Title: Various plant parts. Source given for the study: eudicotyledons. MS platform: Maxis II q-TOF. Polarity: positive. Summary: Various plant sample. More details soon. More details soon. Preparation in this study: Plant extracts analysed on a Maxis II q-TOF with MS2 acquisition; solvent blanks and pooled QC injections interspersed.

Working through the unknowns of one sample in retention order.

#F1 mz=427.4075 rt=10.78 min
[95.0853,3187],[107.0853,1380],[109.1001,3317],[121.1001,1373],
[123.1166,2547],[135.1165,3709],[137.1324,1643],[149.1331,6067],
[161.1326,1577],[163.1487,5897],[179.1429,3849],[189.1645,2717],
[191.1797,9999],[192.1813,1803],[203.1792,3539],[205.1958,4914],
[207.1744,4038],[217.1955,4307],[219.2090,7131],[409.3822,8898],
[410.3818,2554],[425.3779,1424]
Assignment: Losses from the precursor: NH3 to 410.3818. Small ions: 163.1487 C12H19+, 149.1331 C11H17+. Formula: undetermined. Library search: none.

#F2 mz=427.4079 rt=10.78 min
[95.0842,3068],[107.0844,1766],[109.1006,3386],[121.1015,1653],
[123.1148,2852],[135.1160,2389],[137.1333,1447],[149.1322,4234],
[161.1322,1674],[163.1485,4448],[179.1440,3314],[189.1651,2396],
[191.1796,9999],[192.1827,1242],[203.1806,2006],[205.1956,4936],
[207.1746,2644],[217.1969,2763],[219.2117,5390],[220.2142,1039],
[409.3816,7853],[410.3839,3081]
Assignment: Small ions: 163.1485 C12H19+, 137.1333 C10H17+. Formula: undetermined. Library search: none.

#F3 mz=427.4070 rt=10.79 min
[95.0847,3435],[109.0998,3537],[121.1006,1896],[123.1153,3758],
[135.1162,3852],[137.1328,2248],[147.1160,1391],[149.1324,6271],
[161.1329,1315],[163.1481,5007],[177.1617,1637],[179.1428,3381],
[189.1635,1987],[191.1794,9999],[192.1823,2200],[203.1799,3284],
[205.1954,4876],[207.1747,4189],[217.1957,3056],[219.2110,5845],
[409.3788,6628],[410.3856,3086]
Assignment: Small ions: 137.1328 C10H17+. Formula: undetermined. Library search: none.

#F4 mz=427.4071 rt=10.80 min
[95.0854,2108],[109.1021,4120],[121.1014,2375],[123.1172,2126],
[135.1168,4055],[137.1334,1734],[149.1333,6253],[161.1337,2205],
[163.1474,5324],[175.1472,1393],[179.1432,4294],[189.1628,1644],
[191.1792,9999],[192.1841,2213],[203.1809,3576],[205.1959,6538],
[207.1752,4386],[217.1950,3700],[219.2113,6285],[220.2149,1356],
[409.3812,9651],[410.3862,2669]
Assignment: Small ions: 149.1333 C11H17+, 137.1334 C10H17+, 123.1172 C9H15+, 109.1021 C8H13+. Formula: undetermined. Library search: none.

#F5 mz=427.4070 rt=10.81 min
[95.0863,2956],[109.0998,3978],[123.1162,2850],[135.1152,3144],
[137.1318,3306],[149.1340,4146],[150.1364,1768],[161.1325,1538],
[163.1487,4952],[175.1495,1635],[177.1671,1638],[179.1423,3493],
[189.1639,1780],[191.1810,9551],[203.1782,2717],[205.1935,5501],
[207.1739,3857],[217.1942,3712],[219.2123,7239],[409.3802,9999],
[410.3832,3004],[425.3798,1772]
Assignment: Small ions: 163.1487 C12H19+, 149.1340 C11H17+, 95.0863 C7H11+. Formula: undetermined. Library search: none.

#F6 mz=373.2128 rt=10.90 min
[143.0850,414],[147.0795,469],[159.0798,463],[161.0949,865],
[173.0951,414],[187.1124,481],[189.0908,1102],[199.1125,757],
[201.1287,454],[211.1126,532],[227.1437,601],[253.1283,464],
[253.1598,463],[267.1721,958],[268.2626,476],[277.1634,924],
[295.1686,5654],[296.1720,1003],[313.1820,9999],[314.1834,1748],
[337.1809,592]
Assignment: Tentative formulas, best first: C21H29N2O4+ (93% of fragment height). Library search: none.

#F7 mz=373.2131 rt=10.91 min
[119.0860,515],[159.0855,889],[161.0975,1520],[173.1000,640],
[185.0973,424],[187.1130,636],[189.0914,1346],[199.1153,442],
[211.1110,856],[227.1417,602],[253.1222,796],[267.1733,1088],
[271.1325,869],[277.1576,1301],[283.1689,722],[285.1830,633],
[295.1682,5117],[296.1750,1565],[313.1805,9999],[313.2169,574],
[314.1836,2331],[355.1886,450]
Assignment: Losses from the precursor: C6H6 to 295.1682. Tentative formulas, best first: C21H29N2O4+ (89% of fragment height). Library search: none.

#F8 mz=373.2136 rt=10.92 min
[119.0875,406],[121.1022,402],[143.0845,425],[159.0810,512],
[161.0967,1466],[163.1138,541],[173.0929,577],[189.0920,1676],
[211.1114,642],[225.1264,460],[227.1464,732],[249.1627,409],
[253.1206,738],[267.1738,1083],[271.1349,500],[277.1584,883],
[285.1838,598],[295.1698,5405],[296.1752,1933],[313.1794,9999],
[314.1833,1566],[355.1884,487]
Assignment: Tentative formulas, best first: C21H29N2O4+ (89% of fragment height). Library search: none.

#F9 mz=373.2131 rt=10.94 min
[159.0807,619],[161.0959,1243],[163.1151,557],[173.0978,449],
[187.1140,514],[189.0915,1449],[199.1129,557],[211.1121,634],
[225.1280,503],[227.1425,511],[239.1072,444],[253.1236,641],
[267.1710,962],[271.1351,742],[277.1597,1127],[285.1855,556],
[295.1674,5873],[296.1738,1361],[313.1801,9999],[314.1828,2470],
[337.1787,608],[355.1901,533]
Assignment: Losses from the precursor: C6H6 to 295.1674. Tentative formulas, best first: C18H33N2O4S+ (86% of fragment height). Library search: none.

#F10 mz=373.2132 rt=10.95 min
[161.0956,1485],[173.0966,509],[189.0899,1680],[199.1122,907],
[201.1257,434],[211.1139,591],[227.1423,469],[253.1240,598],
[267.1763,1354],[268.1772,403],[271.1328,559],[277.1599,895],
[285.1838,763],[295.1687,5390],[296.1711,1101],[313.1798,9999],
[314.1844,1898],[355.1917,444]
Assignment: Losses from the precursor: C6H6 to 295.1687. Tentative formulas, best first: C21H29N2O4+ (93% of fragment height). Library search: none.

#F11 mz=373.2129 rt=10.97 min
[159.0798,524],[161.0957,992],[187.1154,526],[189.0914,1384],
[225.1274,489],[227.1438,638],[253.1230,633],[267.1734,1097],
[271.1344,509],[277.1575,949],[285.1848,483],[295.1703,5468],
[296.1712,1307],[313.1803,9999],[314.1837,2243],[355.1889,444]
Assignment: Tentative formulas, best first: C21H29N2O4+ (90% of fragment height). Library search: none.

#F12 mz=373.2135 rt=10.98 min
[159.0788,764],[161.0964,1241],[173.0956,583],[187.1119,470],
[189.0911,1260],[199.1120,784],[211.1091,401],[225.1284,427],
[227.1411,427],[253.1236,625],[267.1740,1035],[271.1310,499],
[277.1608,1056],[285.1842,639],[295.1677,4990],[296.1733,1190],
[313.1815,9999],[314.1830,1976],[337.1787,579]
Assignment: Losses from the precursor: C6H6 to 295.1677. Tentative formulas, best first: C21H29N2O4+ (90% of fragment height). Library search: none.

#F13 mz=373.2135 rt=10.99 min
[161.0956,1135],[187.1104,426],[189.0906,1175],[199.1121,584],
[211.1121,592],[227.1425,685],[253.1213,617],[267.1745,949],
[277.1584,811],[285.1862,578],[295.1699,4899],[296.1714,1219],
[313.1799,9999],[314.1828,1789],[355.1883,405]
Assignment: Tentative formulas, best first: C21H29N2O4+ (90% of fragment height). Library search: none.

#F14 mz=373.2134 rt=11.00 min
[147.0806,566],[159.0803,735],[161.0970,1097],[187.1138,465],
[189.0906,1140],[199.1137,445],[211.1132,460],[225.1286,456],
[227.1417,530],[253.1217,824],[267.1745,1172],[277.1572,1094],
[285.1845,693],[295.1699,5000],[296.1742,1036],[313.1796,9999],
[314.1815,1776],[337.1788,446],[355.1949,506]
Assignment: Tentative formulas, best first: C21H29N2O4+ (84% of fragment height). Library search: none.

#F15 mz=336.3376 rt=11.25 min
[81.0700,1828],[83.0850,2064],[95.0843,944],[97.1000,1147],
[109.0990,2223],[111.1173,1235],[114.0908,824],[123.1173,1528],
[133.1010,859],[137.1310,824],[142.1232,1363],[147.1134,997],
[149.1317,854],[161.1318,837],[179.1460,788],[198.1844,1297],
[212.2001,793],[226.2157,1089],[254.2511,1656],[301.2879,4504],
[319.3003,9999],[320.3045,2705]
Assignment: Small ions: 123.1173 C9H15+, 111.1173 C8H15+, 97.1000 C7H13+, 83.0850 C6H11+. Formula: undetermined. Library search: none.

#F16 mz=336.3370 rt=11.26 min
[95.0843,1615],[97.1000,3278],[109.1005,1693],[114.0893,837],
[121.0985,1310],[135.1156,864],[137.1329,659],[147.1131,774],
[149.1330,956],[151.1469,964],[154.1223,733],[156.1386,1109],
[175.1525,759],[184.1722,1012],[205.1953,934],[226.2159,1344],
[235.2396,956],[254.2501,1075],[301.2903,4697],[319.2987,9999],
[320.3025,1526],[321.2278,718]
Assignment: Small ions: 149.1330 C11H17+, 137.1329 C10H17+, 97.1000 C7H13+. Formula: undetermined. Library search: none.

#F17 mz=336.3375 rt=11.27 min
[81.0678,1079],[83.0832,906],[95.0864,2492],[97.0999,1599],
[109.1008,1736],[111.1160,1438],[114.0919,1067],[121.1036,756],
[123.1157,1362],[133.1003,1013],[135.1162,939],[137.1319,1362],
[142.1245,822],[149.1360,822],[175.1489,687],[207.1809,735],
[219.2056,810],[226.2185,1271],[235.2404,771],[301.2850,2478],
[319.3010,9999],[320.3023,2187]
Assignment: Small ions: 111.1160 C8H15+, 97.0999 C7H13+, 95.0864 C7H11+. Tentative formulas, best first: C21H42N3+ (66% of fragment height). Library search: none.

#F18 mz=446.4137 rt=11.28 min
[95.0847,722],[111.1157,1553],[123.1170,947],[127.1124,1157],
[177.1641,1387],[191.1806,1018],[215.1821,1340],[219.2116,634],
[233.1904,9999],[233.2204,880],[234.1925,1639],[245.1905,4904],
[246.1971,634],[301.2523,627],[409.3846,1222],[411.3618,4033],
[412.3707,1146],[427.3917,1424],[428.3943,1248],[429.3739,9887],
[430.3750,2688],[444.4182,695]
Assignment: Small ions: 111.1157 C8H15+. Formula: undetermined. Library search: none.

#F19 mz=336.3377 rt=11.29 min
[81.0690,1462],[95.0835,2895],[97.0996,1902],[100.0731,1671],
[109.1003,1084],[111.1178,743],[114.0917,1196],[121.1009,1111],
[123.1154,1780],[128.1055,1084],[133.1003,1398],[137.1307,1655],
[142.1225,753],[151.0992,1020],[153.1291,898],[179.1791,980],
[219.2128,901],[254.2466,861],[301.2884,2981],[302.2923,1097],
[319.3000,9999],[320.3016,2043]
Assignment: Small ions: 111.1178 C8H15+, 97.0996 C7H13+. Tentative formulas, best first: C21H42N3+ (65% of fragment height). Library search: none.

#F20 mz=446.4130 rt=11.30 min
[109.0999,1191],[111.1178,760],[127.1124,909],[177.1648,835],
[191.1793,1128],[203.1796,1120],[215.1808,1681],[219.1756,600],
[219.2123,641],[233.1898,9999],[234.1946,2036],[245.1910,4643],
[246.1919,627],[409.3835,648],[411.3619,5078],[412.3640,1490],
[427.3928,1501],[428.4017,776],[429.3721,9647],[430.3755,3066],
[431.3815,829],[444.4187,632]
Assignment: Tentative formulas, best first: C28H52N3O+ (94% of fragment height). If right, neutral C28H51N3O, [M+H]+. If C28H52N3O+: peaks explained: 428.4017 C28H50N3+, 245.1910 C17H25O+, 233.1898 C16H25O+, 219.2123 C16H27+, 219.1756 C15H23O+, 215.1808 C16H23+, 203.1796 C15H23+, 177.1648 C13H21+, 127.1124 C8H15O+, 111.1178 C8H15+, 109.0999 C8H13+. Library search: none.

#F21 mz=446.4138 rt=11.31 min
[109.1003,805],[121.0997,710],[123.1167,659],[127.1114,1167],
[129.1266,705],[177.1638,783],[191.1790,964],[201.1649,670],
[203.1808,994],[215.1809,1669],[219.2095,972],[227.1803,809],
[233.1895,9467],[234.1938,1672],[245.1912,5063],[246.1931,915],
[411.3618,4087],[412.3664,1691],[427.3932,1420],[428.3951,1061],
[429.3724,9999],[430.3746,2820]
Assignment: Formula: undetermined. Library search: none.

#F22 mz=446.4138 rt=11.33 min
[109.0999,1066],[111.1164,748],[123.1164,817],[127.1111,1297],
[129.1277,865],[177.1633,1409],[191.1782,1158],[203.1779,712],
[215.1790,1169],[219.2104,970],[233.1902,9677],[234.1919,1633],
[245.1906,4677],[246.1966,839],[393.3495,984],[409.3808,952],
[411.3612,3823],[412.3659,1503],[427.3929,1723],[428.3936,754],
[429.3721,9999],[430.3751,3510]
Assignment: Small ions: 111.1164 C8H15+. Formula: undetermined. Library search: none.
